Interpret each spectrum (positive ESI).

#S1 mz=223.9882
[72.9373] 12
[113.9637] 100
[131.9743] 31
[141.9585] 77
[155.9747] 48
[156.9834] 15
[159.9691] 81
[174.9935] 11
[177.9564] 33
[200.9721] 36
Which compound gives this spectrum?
Reads as inorganic or metal-containing ion. It comes off at 6.0 min.

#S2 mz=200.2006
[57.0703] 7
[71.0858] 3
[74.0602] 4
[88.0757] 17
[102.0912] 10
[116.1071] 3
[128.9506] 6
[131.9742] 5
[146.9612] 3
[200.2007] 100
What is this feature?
Peaks explained: 102.0912 C5H12NO+, 88.0757 C4H10NO+, 74.0602 C3H8NO+, 57.0703 C4H9+. Tentatively Dodecanamide, CCCCCCCCCCCC(N)=O or a related isomer (C12H25NO, [M+H]+). It comes off at 6.0 min.
Structure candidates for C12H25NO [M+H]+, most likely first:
Dodecanamide, CCCCCCCCCCCC(N)=O 0.64
not listed 0.36

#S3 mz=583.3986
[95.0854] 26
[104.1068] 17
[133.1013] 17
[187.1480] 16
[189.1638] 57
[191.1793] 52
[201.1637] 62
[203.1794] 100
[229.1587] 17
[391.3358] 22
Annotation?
Assigned ions: 203.1794 C15H23+, 201.1637 C15H21+, 191.1793 C14H23+, 189.1638 C14H21+. Tentative composition C36H55O6+. It comes off at 6.0 min.

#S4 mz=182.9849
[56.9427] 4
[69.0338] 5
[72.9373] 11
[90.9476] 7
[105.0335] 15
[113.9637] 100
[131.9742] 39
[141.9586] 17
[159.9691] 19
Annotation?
Reads as inorganic or metal-containing ion. It comes off at 6.0 min.

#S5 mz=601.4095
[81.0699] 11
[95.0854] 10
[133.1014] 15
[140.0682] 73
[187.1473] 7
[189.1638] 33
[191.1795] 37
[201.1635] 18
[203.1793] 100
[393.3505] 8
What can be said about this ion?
Tentative composition C36H57O7+. This scan alone may not settle the call. It comes off at 6.1 min.
Structure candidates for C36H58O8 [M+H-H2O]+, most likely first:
CC1(C)CCC2(C(=O)OC3OC(CO)C(O)C(O)C3O)CCC3(C)C(=CCC4C5(C)CCC(O)C(C)(C)C5CCC43C)C2C1 0.19
not listed 0.81

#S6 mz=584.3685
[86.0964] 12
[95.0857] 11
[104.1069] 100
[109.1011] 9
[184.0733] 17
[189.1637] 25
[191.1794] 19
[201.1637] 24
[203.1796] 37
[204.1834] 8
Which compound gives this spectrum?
Tentative composition C31H55NO7P+. This scan alone may not settle the call. It comes off at 6.0 min.

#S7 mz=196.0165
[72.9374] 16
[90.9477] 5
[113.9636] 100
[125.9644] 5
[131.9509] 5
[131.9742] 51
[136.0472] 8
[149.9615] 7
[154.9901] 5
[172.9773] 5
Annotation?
Reads as inorganic or metal-containing ion. It comes off at 6.0 min.

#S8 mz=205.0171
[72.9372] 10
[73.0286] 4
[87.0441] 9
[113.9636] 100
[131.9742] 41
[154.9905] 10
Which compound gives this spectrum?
Reads as inorganic or metal-containing ion. It comes off at 6.1 min.

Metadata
Source: Mus musculus
Acquired on: Q Exactive
Study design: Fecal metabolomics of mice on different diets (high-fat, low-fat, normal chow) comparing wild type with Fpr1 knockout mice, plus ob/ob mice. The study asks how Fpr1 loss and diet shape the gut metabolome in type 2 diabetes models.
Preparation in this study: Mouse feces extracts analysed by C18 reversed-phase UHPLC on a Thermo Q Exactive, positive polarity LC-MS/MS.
Sample metadata: material: feces; medium: normal chow diet; genotype: Fpr1 knockout
Data set: SEED - Fpr1
